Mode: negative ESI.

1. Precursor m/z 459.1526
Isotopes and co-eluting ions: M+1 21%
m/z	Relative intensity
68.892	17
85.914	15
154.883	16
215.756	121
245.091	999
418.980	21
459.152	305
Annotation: Ranked ion formulas (unconfirmed): C21H23N4O8-, score 0.26. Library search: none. RT 5.2 min.

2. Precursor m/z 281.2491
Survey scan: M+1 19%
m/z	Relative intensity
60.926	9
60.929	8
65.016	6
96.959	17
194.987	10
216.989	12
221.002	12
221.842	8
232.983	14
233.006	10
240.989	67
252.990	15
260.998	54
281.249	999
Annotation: Best ion formula, uncertain: C18H33O2-. RT 6.0 min.

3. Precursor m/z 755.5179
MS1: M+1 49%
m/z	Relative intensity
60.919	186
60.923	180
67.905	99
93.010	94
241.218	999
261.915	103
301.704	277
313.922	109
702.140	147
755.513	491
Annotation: Ranked ion formulas (unconfirmed): C51H67N2O3-, score 0.11. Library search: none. RT 5.6 min.

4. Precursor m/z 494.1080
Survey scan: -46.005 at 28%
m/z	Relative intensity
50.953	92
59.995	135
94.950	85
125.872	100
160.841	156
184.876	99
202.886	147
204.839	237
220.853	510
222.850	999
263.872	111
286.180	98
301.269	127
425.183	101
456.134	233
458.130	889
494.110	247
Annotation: Reads as inorganic or metal-containing ion. RT 6.8 min.

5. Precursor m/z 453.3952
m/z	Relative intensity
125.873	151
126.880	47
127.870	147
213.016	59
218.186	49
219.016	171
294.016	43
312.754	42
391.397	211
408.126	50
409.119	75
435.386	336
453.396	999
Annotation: Neutral losses: H2O to 435.386. Likely formula C28H54O4 ([M-H]-, ion C28H53O4-). The spectrum may be mixed. RT 6.2 min.

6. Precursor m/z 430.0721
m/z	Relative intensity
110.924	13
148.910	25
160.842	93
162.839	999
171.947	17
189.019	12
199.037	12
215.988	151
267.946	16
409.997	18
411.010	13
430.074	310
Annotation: Reads as inorganic or metal-containing ion. RT 5.4 min.

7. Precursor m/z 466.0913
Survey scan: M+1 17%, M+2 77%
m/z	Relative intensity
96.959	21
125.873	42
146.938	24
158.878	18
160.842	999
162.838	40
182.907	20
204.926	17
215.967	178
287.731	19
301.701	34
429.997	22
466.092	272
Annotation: Reads as inorganic or metal-containing ion. RT 5.2 min.

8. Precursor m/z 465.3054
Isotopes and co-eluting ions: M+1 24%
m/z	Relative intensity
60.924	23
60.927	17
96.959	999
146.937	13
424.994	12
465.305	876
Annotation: Composition C27H45O4S-; not identified further. RT 6.2 min.

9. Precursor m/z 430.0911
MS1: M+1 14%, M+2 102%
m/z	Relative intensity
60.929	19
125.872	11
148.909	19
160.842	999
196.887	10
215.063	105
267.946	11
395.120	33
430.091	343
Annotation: Reads as inorganic or metal-containing ion. RT 6.7 min.

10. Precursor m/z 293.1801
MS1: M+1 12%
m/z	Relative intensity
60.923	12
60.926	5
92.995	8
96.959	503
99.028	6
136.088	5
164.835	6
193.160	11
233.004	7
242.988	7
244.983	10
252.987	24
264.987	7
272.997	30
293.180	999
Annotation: Likely formula C14H30O4S ([M-H]-, ion C14H29O4S-). RT 5.9 min.

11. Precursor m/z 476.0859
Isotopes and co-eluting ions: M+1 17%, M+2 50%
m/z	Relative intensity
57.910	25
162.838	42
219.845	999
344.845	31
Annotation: Reads as inorganic or metal-containing ion. RT 5.8 min.

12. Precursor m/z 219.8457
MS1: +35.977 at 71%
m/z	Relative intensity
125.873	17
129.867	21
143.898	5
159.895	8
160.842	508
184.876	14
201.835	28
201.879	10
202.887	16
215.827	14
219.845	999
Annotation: Reads as inorganic or metal-containing ion. A better scan would help confirm this. RT 6.0 min.

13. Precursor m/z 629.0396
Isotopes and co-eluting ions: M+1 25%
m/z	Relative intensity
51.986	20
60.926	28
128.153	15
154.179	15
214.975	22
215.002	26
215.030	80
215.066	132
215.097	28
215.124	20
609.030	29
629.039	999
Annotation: No confident formula. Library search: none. RT 6.7 min.

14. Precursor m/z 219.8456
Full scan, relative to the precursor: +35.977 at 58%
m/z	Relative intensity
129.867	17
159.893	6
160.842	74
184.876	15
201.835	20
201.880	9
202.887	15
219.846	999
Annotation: Reads as inorganic or metal-containing ion. RT 5.6 min.

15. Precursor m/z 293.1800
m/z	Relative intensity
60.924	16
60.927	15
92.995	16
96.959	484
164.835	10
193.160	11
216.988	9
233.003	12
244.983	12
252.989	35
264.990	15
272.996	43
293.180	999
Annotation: Likely formula C14H30O4S ([M-H]-, ion C14H29O4S-). RT 6.4 min.

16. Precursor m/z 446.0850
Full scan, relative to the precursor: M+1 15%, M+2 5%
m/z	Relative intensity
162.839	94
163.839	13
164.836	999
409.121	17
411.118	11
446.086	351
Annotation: Reads as inorganic or metal-containing ion. RT 6.1 min.

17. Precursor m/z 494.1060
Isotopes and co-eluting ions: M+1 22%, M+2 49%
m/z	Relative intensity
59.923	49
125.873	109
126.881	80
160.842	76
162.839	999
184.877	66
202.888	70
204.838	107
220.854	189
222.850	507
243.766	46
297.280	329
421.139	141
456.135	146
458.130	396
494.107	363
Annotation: Reads as inorganic or metal-containing ion. RT 5.6 min.

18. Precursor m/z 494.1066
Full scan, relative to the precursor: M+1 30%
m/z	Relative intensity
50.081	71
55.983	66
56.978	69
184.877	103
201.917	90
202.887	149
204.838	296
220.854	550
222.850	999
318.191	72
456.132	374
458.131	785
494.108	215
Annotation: Reads as inorganic or metal-containing ion. RT 6.5 min.

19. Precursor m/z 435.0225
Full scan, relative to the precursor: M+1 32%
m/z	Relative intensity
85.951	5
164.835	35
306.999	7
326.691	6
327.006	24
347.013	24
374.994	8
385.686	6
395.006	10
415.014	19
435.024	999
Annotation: Reads as inorganic or metal-containing ion. A better scan would help confirm this. RT 6.8 min.

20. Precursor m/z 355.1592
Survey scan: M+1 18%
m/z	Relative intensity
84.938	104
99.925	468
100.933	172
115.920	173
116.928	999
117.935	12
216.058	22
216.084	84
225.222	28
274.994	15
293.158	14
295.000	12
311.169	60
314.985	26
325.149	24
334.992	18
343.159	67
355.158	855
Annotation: Likely iron adduct ion: FeC17H31O4-. RT 6.0 min.

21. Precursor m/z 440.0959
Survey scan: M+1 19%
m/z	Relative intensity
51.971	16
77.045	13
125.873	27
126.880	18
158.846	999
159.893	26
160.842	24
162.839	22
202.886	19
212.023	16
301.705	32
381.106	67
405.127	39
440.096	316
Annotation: Reads as inorganic or metal-containing ion. RT 6.1 min.

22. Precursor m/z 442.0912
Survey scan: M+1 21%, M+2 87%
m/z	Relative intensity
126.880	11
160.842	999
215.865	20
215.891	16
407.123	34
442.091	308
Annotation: Reads as inorganic or metal-containing ion. A better scan would help confirm this. RT 6.1 min.

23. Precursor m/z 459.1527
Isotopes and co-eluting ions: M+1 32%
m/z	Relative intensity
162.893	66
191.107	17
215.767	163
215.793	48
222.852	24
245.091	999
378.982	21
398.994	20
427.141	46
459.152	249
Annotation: Ranked ion formulas (unconfirmed): C21H23N4O8-, score 0.32. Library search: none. RT 6.0 min.

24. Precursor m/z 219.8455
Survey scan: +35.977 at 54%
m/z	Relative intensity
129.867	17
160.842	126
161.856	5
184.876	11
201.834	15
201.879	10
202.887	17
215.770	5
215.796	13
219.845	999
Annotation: Reads as inorganic or metal-containing ion. RT 6.4 min.

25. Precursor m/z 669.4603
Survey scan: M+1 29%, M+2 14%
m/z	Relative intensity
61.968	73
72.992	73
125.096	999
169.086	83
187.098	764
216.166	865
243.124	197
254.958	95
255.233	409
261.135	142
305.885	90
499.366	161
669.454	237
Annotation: Composition C37H65O10-; not identified further. A better scan would help confirm this. RT 6.3 min.

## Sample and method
Source: Danio rerio
Mass spectrometer: Thermo Q Exactive HF-X Orbitrap
Genotype: tango2 mutant
Method: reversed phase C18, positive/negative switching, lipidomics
Time: 4 weeks
Material: muscle
Sample: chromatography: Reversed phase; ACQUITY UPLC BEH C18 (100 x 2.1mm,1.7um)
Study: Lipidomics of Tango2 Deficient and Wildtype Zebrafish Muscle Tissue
